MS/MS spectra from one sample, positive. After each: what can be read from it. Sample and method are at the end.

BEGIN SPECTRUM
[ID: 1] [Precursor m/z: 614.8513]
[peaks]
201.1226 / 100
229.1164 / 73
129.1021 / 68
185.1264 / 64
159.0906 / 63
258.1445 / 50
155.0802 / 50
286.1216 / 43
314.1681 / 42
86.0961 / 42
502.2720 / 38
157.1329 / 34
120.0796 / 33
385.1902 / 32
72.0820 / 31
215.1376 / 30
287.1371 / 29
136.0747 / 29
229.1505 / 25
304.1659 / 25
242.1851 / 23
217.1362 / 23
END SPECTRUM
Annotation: Low-mass fragments fit 159.0906 C10H11N2+, 157.1329 C8H17N2O+, 136.0747 C8H10NO+, 86.0961 C5H12N+. Commonly read as 159.0906 (tryptophan immonium), 136.0747 (tyrosine immonium), 86.0961 (leucine or isoleucine immonium), though other structures fit. No confident formula. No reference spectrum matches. Retention 3.6 min.

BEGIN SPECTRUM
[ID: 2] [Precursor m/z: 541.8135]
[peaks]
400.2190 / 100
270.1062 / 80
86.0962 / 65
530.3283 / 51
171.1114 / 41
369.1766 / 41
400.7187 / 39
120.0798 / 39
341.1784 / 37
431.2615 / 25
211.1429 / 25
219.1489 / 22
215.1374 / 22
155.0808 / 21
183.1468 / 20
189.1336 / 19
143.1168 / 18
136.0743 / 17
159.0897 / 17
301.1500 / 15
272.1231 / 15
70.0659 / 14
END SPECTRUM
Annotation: Low-mass fragments fit 155.0808 C7H11N2O2+, 143.1168 C7H15N2O+, 86.0962 C5H12N+. Commonly read as 86.0962 (leucine or isoleucine immonium), though other structures fit. No confident formula. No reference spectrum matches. Retention 3.6 min.

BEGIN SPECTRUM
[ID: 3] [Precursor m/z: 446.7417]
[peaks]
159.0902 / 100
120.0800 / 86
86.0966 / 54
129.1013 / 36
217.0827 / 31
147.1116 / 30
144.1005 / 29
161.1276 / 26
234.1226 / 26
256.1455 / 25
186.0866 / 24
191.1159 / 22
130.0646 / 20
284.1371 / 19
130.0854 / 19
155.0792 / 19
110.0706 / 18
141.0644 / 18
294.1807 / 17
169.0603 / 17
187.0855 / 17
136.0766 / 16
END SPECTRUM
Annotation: Low-mass fragments fit 161.1276 C7H17N2O2+, 159.0902 C10H11N2+, 147.1116 C6H15N2O2+, 141.0644 C6H9N2O2+, 130.0854 C6H12NO2+, 130.0646 C9H8N+, 110.0706 C5H8N3+, 86.0966 C5H12N+. Commonly read as 159.0902 (tryptophan immonium), 130.0646 (indole methylene), 110.0706 (histidine immonium), though other structures fit. No confident formula. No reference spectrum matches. Retention 3.6 min.

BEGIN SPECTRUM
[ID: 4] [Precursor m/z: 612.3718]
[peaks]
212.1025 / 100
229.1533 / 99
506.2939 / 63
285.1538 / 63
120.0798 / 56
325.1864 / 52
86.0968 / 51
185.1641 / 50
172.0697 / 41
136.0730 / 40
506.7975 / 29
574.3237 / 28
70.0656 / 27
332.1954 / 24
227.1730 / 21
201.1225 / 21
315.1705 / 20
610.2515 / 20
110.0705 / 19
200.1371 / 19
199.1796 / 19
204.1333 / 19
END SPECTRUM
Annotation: C28H50N7O8+; most likely C28H49N7O8 as [M+H]+. No structure assigned. This scan alone may not settle the call. Estimated probability 0.81. Retention 3.6 min.
Assigned peaks: 70.0656 = C4H8N+; 86.0968 = C5H12N+; 110.0705 = C5H8N3+; 172.0697 = C6H10N3O3+; 185.1641 = C10H21N2O+; 199.1796 = C11H23N2O+; 201.1225 = C9H17N2O3+; 204.1333 = C8H18N3O3+; 212.1025 = C9H14N3O3+; 229.1533 = C11H21N2O3+; 315.1705 = C21H21N3+•; 332.1954 = C18H26N3O3+; 506.2939 = C25H40N5O6+ loss of C3H10N2O2

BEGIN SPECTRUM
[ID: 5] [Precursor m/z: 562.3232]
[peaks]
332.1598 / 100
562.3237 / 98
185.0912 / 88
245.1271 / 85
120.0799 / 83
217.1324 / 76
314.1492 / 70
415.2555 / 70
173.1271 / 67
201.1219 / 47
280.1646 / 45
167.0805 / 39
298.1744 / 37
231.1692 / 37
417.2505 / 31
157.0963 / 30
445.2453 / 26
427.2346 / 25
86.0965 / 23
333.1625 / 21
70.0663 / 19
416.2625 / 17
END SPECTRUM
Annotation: Losses from the precursor: C6H10O4 to 416.2625. Low-mass fragments fit 167.0805 C8H11N2O2+, 157.0963 C7H13N2O2+, 86.0965 C5H12N+. Commonly read as 86.0965 (leucine or isoleucine immonium), though other structures fit. Formula candidates: C28H44N5O7+ (score 0.08, explains 97%). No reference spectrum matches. Retention 3.7 min.

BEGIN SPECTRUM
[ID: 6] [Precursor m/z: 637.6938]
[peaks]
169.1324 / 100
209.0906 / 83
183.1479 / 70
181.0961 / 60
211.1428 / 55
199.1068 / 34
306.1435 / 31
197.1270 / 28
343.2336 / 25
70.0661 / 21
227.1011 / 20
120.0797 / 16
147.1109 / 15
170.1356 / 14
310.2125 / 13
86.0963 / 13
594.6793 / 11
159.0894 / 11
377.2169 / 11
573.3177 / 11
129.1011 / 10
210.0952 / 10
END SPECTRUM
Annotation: Low-mass fragments fit 169.1324 C9H17N2O+, 86.0963 C5H12N+. No confident formula. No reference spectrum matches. Retention 3.7 min.

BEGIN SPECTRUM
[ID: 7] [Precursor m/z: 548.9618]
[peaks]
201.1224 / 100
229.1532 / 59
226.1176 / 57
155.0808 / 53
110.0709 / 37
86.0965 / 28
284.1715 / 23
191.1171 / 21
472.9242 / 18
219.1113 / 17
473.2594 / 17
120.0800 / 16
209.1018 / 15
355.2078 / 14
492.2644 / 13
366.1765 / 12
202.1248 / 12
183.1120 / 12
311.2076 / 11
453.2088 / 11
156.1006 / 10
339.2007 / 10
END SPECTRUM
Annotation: Low-mass fragments fit 155.0808 C7H11N2O2+, 86.0965 C5H12N+. Commonly read as 86.0965 (leucine or isoleucine immonium), though other structures fit. No confident formula. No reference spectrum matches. Retention 3.7 min.

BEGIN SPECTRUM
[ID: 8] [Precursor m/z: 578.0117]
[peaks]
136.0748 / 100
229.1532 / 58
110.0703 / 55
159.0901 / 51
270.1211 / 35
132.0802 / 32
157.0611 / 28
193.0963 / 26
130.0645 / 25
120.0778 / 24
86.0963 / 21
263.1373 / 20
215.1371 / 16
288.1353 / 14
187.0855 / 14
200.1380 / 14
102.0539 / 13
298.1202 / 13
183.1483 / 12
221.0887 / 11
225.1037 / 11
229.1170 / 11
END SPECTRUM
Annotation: Low-mass fragments fit 159.0901 C10H11N2+, 136.0748 C8H10NO+, 132.0802 C9H10N+, 130.0645 C9H8N+, 110.0703 C5H8N3+, 102.0539 C4H8NO2+, 86.0963 C5H12N+. Commonly read as 159.0901 (tryptophan immonium), 136.0748 (tyrosine immonium), 130.0645 (indole methylene), though other structures fit. No confident formula. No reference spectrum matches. Retention 3.8 min.

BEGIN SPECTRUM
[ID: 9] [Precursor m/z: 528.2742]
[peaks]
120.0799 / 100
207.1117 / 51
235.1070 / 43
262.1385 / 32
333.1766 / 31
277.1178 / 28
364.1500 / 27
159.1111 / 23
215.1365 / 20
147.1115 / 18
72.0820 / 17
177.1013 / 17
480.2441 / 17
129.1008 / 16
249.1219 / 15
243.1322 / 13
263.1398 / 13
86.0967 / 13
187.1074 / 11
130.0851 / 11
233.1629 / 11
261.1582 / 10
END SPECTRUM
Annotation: Low-mass fragments fit 147.1115 C6H15N2O2+, 86.0967 C5H12N+. No confident formula. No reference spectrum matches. Retention 3.8 min.

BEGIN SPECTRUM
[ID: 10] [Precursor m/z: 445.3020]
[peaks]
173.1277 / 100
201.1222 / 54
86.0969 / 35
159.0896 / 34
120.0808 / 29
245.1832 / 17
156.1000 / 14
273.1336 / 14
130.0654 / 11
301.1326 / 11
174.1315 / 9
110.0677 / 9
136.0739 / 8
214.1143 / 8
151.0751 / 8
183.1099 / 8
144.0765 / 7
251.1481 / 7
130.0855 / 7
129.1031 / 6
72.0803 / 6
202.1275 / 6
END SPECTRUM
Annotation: C21H41N4O6+; most likely C21H40N4O6 as [M+H]+. No structure assigned. This scan alone may not settle the call. Estimated probability 0.89. Retention 3.8 min.
Assigned peaks: 72.0803 = C4H10N+; 130.0855 = C6H12NO2+; 136.0739 = C8H10NO+; 144.0765 = C5H10N3O2+; 151.0751 = C9H11O2+; 156.1000 = C8H14NO2+; 173.1277 = C8H17N2O2+; 201.1222 = C9H17N2O3+; 251.1481 = C11H23O6+ loss of C10H18N4

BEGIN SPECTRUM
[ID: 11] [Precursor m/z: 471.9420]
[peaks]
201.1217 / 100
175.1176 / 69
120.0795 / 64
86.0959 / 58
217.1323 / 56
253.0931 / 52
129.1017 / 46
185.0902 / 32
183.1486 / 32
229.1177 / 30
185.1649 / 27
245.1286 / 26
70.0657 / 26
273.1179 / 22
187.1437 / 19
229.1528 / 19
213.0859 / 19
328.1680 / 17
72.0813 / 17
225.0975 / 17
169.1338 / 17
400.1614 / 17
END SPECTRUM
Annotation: Low-mass fragments fit 86.0959 C5H12N+. Commonly read as 86.0959 (leucine or isoleucine immonium), though other structures fit. No confident formula. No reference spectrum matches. Retention 3.8 min.

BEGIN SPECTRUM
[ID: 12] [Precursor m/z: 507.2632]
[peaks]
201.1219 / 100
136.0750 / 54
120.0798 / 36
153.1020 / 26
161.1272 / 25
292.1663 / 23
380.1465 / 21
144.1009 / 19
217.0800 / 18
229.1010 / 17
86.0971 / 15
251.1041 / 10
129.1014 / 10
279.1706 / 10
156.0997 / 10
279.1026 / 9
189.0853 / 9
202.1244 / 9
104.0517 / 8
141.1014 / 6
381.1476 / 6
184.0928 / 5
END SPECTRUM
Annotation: Tentative composition C25H39N4O5S+. Estimated probability 0.56. Retention 3.8 min.
Assigned peaks: 104.0517 = C4H10NS+; 136.0750 = C8H10NO+; 141.1014 = C7H13N2O+; 144.1009 = C7H14NO2+; 153.1020 = C8H13N2O+; 161.1272 = C7H17N2O2+; 189.0853 = C7H13N2O4+; 201.1219 = C9H17N2O3+; 217.0800 = C8H13N2O5+; 279.1026 = C15H19O3S+; 292.1663 = C12H26N3O3S+

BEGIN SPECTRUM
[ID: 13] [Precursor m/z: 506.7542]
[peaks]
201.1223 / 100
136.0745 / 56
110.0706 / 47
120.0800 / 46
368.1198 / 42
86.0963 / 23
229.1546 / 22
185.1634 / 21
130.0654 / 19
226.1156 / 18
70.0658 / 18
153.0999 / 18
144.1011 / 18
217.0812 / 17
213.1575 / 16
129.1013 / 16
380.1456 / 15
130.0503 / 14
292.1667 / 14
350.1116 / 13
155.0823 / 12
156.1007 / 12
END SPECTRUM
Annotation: Low-mass fragments fit 144.1011 C7H14NO2+, 110.0706 C5H8N3+, 86.0963 C5H12N+. Commonly read as 110.0706 (histidine immonium), 86.0963 (leucine or isoleucine immonium), though other structures fit. No confident formula. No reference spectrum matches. Retention 3.9 min.

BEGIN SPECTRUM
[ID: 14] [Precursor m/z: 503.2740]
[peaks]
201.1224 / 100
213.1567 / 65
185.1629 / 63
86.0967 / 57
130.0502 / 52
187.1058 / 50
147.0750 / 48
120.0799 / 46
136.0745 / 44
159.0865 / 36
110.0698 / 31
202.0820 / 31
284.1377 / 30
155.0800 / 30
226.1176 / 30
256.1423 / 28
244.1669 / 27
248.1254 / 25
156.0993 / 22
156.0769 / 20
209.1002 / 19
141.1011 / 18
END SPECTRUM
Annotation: Low-mass fragments fit 147.0750 C5H11N2O3+, 110.0698 C5H8N3+. Commonly read as 110.0698 (histidine immonium), though other structures fit. No confident formula. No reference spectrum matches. Retention 3.9 min.

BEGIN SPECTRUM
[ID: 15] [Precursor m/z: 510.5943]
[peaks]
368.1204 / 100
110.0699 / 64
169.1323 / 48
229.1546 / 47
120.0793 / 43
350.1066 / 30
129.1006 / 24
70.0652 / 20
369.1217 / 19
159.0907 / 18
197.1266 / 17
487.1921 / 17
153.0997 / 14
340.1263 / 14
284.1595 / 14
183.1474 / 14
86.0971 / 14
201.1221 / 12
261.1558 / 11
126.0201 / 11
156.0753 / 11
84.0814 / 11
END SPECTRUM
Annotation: Low-mass fragments fit 159.0907 C10H11N2+, 156.0753 C6H10N3O2+, 110.0699 C5H8N3+, 70.0652 C4H8N+. Commonly read as 159.0907 (tryptophan immonium), 110.0699 (histidine immonium), 70.0652 (proline immonium), though other structures fit. No confident formula. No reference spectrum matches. Retention 3.9 min.

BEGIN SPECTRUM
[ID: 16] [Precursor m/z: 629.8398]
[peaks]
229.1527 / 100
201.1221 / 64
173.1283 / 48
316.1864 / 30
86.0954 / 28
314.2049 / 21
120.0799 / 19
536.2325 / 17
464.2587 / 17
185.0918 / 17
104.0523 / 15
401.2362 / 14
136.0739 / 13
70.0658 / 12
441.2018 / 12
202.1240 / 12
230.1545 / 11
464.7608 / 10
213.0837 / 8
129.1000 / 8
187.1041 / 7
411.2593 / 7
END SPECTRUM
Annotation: Low-mass fragments fit 86.0954 C5H12N+. Commonly read as 86.0954 (leucine or isoleucine immonium), though other structures fit. No confident formula. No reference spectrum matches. Retention 3.9 min.

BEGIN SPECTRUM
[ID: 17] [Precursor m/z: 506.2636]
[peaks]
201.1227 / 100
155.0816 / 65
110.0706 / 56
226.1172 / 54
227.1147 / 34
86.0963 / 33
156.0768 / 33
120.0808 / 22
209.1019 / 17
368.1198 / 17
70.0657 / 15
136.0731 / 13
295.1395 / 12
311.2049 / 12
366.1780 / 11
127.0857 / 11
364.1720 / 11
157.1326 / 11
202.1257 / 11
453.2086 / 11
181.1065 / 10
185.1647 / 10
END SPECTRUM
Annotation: Low-mass fragments fit 157.1326 C8H17N2O+, 127.0857 C6H11N2O+, 110.0706 C5H8N3+, 86.0963 C5H12N+. Commonly read as 110.0706 (histidine immonium), 86.0963 (leucine or isoleucine immonium), though other structures fit. No confident formula. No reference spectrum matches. Retention 3.9 min.

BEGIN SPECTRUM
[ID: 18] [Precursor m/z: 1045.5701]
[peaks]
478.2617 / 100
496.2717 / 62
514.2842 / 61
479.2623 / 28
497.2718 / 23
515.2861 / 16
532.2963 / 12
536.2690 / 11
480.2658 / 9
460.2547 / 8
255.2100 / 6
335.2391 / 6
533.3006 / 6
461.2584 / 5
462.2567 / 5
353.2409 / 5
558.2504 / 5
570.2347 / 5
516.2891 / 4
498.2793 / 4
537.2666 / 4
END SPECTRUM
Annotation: Tentative composition C52H89N2O15S2+. Another ion of the same compound would help confirm this. Estimated probability 0.87. Retention 4.1 min.
Assigned peaks: 255.2100 = C19H27+; 353.2409 = C19H33N2O4+; 460.2547 = C19H42NO9S+; 498.2793 = C33H40NOS+

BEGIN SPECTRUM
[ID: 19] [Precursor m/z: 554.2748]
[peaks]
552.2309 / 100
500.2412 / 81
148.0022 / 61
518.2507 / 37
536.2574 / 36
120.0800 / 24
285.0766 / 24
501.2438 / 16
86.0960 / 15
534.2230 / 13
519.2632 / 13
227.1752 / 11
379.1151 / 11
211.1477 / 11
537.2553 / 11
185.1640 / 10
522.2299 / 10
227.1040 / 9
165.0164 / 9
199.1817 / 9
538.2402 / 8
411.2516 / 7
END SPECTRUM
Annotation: C26H45NNaO8S+; most likely C26H45NO8S as [M+Na]+. No structure assigned. Estimated probability 0.80. Retention 4.1 min.
Assigned peaks: 86.0960 = C5H12N+; 165.0164 = C8H5O4+; 285.0766 = C13H17O5S+; 379.1151 = C17H24NaO6S+ loss of C9H21NO2; 411.2516 = C21H40NaO4S+ loss of C5H5NO4; 538.2402 = C25H41NNaO8S+ loss of CH4
Chance of each structure for C26H45NO8S [M+Na]+: CC(CC(O)C(=O)NCCS(=O)(=O)O)C1CCC2C3C(O)CC4CC(O)CCC4(C)C3CC(O)C12C (0.15); CC(CC(O)C(=O)NCCS(=O)(=O)O)C1CCC2C3C(O)C(O)C4CC(O)CCC4(C)C3CCC12C (in silico) (0.04); CC(CC(O)C(=O)NCCS(=O)(=O)O)C1CC(O)C2C3C(O)CC4CC(O)CCC4(C)C3CCC12C (0.04); something else (0.77)

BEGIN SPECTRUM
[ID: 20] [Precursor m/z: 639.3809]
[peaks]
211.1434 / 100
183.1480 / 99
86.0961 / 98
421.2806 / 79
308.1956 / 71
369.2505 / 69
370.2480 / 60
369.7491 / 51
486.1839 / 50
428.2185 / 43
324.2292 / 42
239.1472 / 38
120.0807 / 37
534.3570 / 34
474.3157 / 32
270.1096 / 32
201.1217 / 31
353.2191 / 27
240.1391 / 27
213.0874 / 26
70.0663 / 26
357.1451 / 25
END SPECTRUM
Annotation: Low-mass fragments fit 86.0961 C5H12N+. Commonly read as 86.0961 (leucine or isoleucine immonium), though other structures fit. No confident formula. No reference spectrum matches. Retention 4.2 min.

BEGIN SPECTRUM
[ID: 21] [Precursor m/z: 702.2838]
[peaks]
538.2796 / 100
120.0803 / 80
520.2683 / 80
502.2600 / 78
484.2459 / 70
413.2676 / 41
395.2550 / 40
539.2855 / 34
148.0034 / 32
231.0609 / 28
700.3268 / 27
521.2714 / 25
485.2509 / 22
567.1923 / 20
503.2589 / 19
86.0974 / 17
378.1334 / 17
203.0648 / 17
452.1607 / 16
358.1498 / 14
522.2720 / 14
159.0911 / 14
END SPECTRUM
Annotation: Low-mass fragments fit 159.0911 C10H11N2+. No confident formula. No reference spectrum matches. Retention 4.2 min.

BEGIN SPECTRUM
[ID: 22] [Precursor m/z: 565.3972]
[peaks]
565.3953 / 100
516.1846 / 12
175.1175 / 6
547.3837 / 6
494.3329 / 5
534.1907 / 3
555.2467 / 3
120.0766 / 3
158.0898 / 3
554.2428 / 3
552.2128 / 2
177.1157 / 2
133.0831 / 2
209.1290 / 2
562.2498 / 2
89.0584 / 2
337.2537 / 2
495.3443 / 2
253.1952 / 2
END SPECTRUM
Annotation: Losses from the precursor: H2O to 547.3837. Low-mass fragments fit 89.0584 C4H9O2+. Commonly read as 89.0584 (polyethylene glycol unit), though other structures fit. No confident formula. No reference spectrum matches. Retention 4.4 min.

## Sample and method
Organism or sample type: Mus musculus
Acquired on: impact
Sample: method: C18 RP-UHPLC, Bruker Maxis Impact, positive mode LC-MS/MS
Keywords: GNPS, Metabolomics, mus musculus
Accession: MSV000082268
